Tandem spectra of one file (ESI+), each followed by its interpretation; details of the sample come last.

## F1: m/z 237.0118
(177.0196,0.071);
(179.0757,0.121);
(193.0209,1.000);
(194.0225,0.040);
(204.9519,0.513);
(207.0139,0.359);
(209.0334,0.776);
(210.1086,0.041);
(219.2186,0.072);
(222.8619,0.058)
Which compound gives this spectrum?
Reads as inorganic or metal-containing ion. A better scan would help confirm this. Confidence 0.78. Retention 798 s.

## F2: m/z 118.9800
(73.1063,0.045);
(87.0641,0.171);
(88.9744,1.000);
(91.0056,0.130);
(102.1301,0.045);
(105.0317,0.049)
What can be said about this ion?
Reads as inorganic or metal-containing ion. A better scan would help confirm this. Confidence 0.78. Retention 798 s.

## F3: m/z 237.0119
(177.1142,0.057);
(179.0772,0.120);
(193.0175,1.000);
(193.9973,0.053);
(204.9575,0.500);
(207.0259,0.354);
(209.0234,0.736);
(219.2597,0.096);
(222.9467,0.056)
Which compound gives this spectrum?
Reads as inorganic or metal-containing ion. A better scan would help confirm this. Confidence 0.78. Retention 799 s.

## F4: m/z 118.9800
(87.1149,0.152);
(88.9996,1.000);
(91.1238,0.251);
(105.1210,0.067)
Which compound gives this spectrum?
Reads as inorganic or metal-containing ion. A better scan would help confirm this. Confidence 0.78. Retention 799 s.

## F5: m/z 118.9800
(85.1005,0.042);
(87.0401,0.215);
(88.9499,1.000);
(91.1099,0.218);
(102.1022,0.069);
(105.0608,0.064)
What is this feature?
Reads as inorganic or metal-containing ion. A better scan would help confirm this. Confidence 0.78. Retention 800 s.

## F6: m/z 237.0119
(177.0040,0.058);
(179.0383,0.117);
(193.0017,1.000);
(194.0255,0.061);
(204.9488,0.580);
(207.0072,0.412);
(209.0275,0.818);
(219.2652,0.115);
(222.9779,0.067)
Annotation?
Reads as inorganic or metal-containing ion. A better scan would help confirm this. Confidence 0.78. Retention 800 s.

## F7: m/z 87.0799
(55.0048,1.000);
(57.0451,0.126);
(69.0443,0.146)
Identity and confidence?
Tentative composition C5H11O+. A better scan would help confirm this. Some main peaks are unassigned, so the spectrum may be mixed. Retention 801 s.

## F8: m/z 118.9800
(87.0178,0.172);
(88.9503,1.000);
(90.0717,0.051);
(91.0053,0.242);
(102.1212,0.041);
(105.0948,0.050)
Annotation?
Reads as inorganic or metal-containing ion. A better scan would help confirm this. Confidence 0.78. Retention 801 s.

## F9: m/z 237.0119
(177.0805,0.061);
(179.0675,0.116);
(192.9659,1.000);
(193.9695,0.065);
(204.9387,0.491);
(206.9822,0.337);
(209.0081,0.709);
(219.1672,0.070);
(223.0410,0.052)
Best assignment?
Reads as inorganic or metal-containing ion. A better scan would help confirm this. Confidence 0.75. Retention 801 s.

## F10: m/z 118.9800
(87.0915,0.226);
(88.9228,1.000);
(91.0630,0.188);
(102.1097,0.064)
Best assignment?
Reads as inorganic or metal-containing ion. A better scan would help confirm this. Confidence 0.78. Retention 802 s.

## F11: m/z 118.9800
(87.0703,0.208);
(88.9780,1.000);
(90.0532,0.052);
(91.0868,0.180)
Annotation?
Reads as inorganic or metal-containing ion. A better scan would help confirm this. Confidence 0.78. Retention 803 s.

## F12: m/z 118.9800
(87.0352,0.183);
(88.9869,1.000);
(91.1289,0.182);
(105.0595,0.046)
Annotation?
Reads as inorganic or metal-containing ion. A better scan would help confirm this. Confidence 0.78. Retention 804 s.

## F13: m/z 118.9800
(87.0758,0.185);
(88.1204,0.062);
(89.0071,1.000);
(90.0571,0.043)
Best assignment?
Reads as inorganic or metal-containing ion. A better scan would help confirm this. Confidence 0.78. Retention 805 s.

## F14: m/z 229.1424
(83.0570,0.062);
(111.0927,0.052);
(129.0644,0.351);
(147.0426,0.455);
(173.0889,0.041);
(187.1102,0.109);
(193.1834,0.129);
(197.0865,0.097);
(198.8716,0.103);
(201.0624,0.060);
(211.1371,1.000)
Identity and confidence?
Tentative composition C12H21O4+. A better scan would help confirm this. Some main peaks are unassigned, so the spectrum may be mixed. Retention 805 s.

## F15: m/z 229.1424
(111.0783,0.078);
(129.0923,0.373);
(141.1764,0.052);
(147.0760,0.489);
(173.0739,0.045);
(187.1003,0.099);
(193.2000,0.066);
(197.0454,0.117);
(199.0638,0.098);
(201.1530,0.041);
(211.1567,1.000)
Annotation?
Tentative composition C12H21O4+. A better scan would help confirm this. Some main peaks are unassigned, so the spectrum may be mixed. Retention 806 s.

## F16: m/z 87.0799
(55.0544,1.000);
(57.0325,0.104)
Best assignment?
Tentative composition C5H11O+. Confidence 0.89. Retention 807 s.
Fragment ions: 55.0544 = C4H7+ (loss of CH4O); 57.0325 = C3H5O+ (loss of C2H6)
Possible structures for C5H10O [M+H]+ (probability): Isovaleraldehyde, CC(C)CC=O: 25%; 3-Pentanone, CCC(=O)CC: 11%; 2-Pentanone, CCCC(C)=O: 9%; 2-methylbutanal, CCC(C)C=O: 8%; none of these: 47%

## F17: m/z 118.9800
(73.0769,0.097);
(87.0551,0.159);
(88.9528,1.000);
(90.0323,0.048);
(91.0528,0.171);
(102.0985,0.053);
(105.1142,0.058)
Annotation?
Reads as inorganic or metal-containing ion. A better scan would help confirm this. Confidence 0.78. Retention 808 s.

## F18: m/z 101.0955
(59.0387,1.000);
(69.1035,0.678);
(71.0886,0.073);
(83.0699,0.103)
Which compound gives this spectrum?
Ion formula C6H13O+; adduct and structure open. A better scan would help confirm this. Some main peaks are unassigned, so the spectrum may be mixed. Retention 808 s.

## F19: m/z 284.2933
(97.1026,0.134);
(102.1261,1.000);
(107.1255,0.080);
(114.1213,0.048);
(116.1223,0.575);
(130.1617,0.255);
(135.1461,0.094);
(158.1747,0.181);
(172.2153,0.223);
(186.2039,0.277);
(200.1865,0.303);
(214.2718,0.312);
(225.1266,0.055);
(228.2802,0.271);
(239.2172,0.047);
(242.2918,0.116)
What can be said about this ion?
Tentative composition C18H38NO+. A better scan would help confirm this. Some main peaks are unassigned, so the spectrum may be mixed. Retention 809 s.

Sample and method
Instrument: LTQ Orbitrap Velos (Thermo Scientific)
Preparation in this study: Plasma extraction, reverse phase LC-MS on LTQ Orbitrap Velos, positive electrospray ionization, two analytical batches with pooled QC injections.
Run details: run type: pooled QC
Data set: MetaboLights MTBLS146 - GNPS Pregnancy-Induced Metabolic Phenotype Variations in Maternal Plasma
